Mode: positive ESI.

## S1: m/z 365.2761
70.0289:5 (C3H4NO+)
70.0652:7 (C4H8N+)
84.0445:100 (C4H6NO+)
84.0809:37 (C5H10N+)
85.0481:11
85.0847:5
88.0394:16 (C3H6NO2+)
101.0711:9 (C4H9N2O+)
102.0550:15 (C4H8NO2+)
110.0715:64 (C5H8N3+)
111.0755:8
116.0706:5 (C5H10NO2+)
129.1025:24 (C6H13N2O+)
129.1367:5
130.0501:6 (C5H8NO3+)
139.0502:8 (C6H7N2O2+)
148.0603:7 (C5H10NO4+)
167.0932:11 (C7H11N4O+)
181.0610:22 (C8H9N2O3+)
182.0650:6
195.0872:16
199.0715:8 (C8H11N2O4+)
221.1031:5
227.0657:9
276.1552:5
351.1619:7
358.8173:6
360.1698:6
Ion C16H37N4O5+, likely [M+H]+ of C16H36N4O5; structure open. Likely class: Organooxygen compounds. This scan alone may not settle the call. (p = 0.92) The spectrum may be mixed. Retention 2.3 min. Collision energy 32.

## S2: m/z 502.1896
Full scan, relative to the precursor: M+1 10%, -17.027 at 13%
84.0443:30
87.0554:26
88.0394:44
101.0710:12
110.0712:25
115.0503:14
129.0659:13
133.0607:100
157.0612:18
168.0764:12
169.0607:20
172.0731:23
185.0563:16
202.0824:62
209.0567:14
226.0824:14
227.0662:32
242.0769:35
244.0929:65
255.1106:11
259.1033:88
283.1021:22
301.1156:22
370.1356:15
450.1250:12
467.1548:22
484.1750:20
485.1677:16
By mass alone: 169.0607 C7H9N2O3+, 157.0612 C6H9N2O3+, 129.0659 C5H9N2O2+, 115.0503 C4H7N2O2+, 110.0712 C5H8N3+, 101.0710 C4H9N2O+, 88.0394 C3H6NO2+, 87.0554 C3H7N2O+, 84.0443 C4H6NO+. No formula scored well. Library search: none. Retention 2.5 min. Collision energy 32.

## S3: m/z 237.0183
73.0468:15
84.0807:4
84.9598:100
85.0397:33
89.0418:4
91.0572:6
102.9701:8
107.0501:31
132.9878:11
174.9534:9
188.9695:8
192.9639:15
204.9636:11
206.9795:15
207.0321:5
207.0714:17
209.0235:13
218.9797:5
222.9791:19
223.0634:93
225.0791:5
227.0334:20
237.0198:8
By mass alone: 85.0397 C3H5N2O+. No formula scored well. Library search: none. The spectrum may be mixed. Retention 2.7 min. Collision energy 32.

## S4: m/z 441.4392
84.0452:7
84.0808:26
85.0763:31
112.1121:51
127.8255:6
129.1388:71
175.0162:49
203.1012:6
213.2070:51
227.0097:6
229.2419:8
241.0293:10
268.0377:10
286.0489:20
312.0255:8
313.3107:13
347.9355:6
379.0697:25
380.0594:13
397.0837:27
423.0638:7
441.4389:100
By mass alone: 129.1388 C7H17N2+, 112.1121 C7H14N+, 85.0763 C4H9N2+, 84.0808 C5H10N+. No formula scored well. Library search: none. The spectrum may be mixed. Retention 2.3 min. Collision energy 32.

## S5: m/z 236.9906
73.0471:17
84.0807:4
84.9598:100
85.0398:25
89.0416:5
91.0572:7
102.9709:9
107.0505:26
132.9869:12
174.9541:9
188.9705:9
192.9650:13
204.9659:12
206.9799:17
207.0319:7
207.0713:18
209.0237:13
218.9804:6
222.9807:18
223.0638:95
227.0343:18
Reads as siloxane background ion. This scan alone may not settle the call. (p = 0.93) The spectrum may be mixed. Retention 2.7 min. Collision energy 32.

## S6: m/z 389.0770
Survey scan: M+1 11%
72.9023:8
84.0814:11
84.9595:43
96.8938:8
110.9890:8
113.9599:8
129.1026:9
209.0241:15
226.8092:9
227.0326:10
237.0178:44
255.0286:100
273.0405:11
By mass alone: 129.1026 C6H13N2O+, 84.0814 C5H10N+. No formula scored well. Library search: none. Retention 2.7 min. Collision energy 32.

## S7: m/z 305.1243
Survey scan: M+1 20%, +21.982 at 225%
70.0652:7 (C4H8N+)
84.0445:8 (C4H6NO+)
84.0803:12 (C5H10N+)
132.1726:6
153.0662:100 (C7H9N2O2+)
173.0384:7
185.0588:10 (C10H7N3O+•)
218.8701:15
259.1442:41
Likely N1-Methyl-2-pyridone-5-carboxamide, Cn1cc(C(N)=O)ccc1=O (C7H8N2O2, [2M+H]+). This ion alone may not settle the call. (p = 0.71). Retention 2.7 min. Collision energy 32.

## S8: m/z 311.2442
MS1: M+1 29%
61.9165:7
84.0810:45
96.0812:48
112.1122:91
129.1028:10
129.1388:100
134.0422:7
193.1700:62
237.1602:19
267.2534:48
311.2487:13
Mass differences fit CO2 to 267.2534. Candidate ion formulas, none certain: C16H31N4O2+ (score 0.86, explains 80%). If right, neutral C16H30N4O2, [M+H]+. If C16H31N4O2+: main product ions: 237.1602 C13H21N2O2+, 193.1700 C12H21N2+, 129.1388 C7H17N2+, 129.1028 C6H13N2O+, 112.1122 C7H14N+, 96.0812 C6H10N+, 84.0810 C5H10N+. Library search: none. Retention 2.2 min. Collision energy 32.

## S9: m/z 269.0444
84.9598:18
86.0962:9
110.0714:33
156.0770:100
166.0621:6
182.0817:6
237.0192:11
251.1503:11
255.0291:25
By mass alone: 110.0714 C5H8N3+, 86.0962 C5H12N+. No formula scored well. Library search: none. The spectrum may be mixed. Retention 2.7 min. Collision energy 32.

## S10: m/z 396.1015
72.0809:62 (C4H10N+)
84.0444:62 (C4H6NO+)
84.0811:44 (C5H10N+)
88.0395:10 (C3H6NO2+)
101.0712:14 (C4H9N2O+)
102.0548:20 (C4H8NO2+)
110.0714:10 (C5H8N3+)
129.1024:100 (C6H13N2O+)
134.0457:13 (C4H8NO4+)
145.0594:7 (C3H10N2NaO3+)
157.0976:7 (C7H13N2O2+)
181.0613:10 (C8H9N2O3+)
226.1195:8
227.0643:11 (C7H12N2NaO5+)
239.1503:14
240.1346:26 (C11H18N3O3+)
249.0477:10 (C9H10N2NaO5+)
262.1382:26
267.0580:28
284.0872:9 (C11H14N3O6+)
337.1530:18
355.1616:38
356.1589:7
372.1855:13
373.1720:32
383.1573:8
390.2008:7
396.1010:91 (C14H19N3NaO9+ precursor)
Ion C14H19N3NaO9+, likely [M+Na]+ of C14H19N3O9; structure open. This ion alone may not settle the call. (p = 0.84) The spectrum may be mixed. Retention 2.7 min. Collision energy 32.

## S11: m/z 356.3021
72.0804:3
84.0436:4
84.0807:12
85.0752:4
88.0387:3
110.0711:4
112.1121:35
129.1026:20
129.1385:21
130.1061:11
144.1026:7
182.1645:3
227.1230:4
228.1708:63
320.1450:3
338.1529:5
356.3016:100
By mass alone: 129.1385 C7H17N2+, 129.1026 C6H13N2O+, 112.1121 C7H14N+, 110.0711 C5H8N3+, 84.0807 C5H10N+, 72.0804 C4H10N+. Candidate ion formulas, none certain: C18H38N5O2+ (score 0.32, explains 66%). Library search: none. The spectrum may be mixed. Retention 2.7 min. Collision energy 32.

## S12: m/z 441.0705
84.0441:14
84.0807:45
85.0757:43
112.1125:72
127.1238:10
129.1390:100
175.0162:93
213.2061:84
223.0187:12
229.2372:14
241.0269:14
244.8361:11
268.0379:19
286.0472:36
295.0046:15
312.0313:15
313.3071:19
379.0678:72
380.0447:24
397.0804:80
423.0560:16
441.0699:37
Mass differences fit CO2 to 397.0804. By mass alone: 129.1390 C7H17N2+, 112.1125 C7H14N+, 85.0757 C4H9N2+, 84.0807 C5H10N+, 84.0441 C4H6NO+. No formula scored well. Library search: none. The spectrum may be mixed. Retention 2.3 min. Collision energy 32.

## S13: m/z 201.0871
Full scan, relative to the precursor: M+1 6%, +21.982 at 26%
84.0445:95 (C4H6NO+)
85.0756:4 (C4H9N2+)
90.0551:100 (C3H8NO2+)
112.1120:16
129.1390:6
154.9419:5
155.0818:32 (C7H11N2O2+ loss of CH2O2)
158.9773:6
159.0131:10
188.1296:10
201.0867:28 (C8H13N2O4+ precursor)
Ion formula probably C8H13N2O4+. This spectrum alone may not be enough to confirm it. (p = 0.84). Retention 2.3 min. Collision energy 32.

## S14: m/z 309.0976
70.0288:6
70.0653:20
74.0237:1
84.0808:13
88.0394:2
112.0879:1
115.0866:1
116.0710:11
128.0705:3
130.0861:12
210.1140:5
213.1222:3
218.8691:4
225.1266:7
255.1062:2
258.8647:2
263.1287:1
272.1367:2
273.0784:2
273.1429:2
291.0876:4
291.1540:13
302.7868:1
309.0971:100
By mass alone: 130.0861 C6H12NO2+, 128.0705 C6H10NO2+, 116.0710 C5H10NO2+, 115.0866 C5H11N2O+, 88.0394 C3H6NO2+, 84.0808 C5H10N+, 74.0237 C2H4NO2+, 70.0653 C4H8N+, 70.0288 C3H4NO+. No formula scored well. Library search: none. The spectrum may be mixed. Retention 2.6 min. Collision energy 32.

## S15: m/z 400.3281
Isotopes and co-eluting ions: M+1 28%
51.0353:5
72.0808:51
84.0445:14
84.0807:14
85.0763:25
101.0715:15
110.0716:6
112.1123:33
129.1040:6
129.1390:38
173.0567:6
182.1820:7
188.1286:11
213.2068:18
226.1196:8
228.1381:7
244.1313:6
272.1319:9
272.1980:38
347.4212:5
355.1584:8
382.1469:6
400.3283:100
By mass alone: 129.1390 C7H17N2+, 112.1123 C7H14N+, 110.0716 C5H8N3+, 101.0715 C4H9N2O+, 85.0763 C4H9N2+, 84.0807 C5H10N+, 84.0445 C4H6NO+, 72.0808 C4H10N+. Candidate ion formulas, none certain: C20H42N5O3+ (score 0.14, explains 63%). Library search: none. Retention 2.3 min. Collision energy 32.

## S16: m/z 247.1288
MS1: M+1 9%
84.0440:30 (C4H6NO+)
84.0809:11 (C5H10N+)
100.0756:30 (C5H10NO+)
101.0595:59 (C5H9O2+)
118.0863:100 (C5H12NO2+)
130.0498:24 (C5H8NO3+)
184.0976:22 (C9H14NO3+ loss of CH5NO2)
184.9104:9
201.1243:9 (C9H17N2O3+ loss of CH2O2)
230.1025:64 (C10H16NO5+ loss of NH3)
247.1278:81 (C10H19N2O5+ precursor)
Tentatively gamma-glutamylvaline, CC(C)C(NC(=O)CCC(N)C(=O)O)C(=O)O (C10H18N2O5, [M+H]+). Likely class: Carboxylic acids and derivatives. (p = 0.68). Retention 2.4 min. Collision energy 32.
Chance of each structure for C10H18N2O5 [M+H]+: gamma-glutamylvaline, CC(C)C(NC(=O)CCC(N)C(=O)O)C(=O)O: 0.68 | 2-amino-5-[[(1S)-1-carboxybutyl]amino]-5-oxopentanoic acid, CCCC(NC(=O)CCC(N)C(=O)O)C(=O)O: 0.08 | something else: 0.24

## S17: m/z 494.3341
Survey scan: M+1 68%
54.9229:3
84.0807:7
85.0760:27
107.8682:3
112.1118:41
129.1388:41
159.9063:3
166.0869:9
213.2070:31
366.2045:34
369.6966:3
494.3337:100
By mass alone: 166.0869 C9H12NO2+, 129.1388 C7H17N2+, 112.1118 C7H14N+, 85.0760 C4H9N2+, 84.0807 C5H10N+. No formula scored well. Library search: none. Retention 2.8 min. Collision energy 32.

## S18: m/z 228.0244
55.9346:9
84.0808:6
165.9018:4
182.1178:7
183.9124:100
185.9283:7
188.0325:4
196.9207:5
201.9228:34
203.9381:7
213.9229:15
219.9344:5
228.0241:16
Reads as inorganic or metal-containing ion. (p = 0.65) The spectrum may be mixed. Retention 2.8 min. Collision energy 32.

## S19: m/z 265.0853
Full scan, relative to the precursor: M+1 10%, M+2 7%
69.0339:56 (C4H5O+)
72.0807:12 (C4H10N+)
84.0442:7 (C4H6NO+)
84.0806:16 (C5H10N+)
95.9707:6
98.9750:12 (H3O4S+)
112.0402:8 (C5H6NO2+)
116.0164:18 (C4H6NOS+)
119.0156:35 (C4H7O2S+)
127.0211:7 (C6H7OS+)
129.1021:30 (C6H13N2O+)
130.0504:34 (C5H8NO3+)
144.0119:64 (C5H6NO2S+)
144.0479:29 (C6H10NOS+)
144.9810:11
158.9971:14
161.8100:6
162.0281:9
162.0585:28 (C6H12NO2S+)
172.0431:19 (C7H10NO2S+ loss of C2H7NO3)
201.1306:15
208.8832:13
219.0226:6
230.0489:100 (C9H12NO4S+ loss of H2O + NH3)
247.0784:8
247.1385:9
248.0594:51 (C9H14NO5S+ loss of NH3)
265.0851:14 (C9H17N2O5S+ precursor)
Likely CC(CSCC(N)C(=O)NCC(=O)O)C(=O)O or a close isomer (C9H16N2O5S, [M+H]+). Likely class: Carboxylic acids and derivatives. (p = 0.75). Retention 2.7 min. Collision energy 32.
Chance of each structure for C9H16N2O5S [M+H]+: CC(CSCC(N)C(=O)NCC(=O)O)C(=O)O: 0.75 | something else: 0.25

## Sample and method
Organism or sample type: Homo sapiens
Acquired on: Thermo Q Exactive HF-X Orbitrap
Preparation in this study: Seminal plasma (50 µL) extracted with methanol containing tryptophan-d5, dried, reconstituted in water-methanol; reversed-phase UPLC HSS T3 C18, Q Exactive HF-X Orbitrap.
Clinical group: low semen quality
Material: seminal plasma
Birth outcome: Not-live birth
This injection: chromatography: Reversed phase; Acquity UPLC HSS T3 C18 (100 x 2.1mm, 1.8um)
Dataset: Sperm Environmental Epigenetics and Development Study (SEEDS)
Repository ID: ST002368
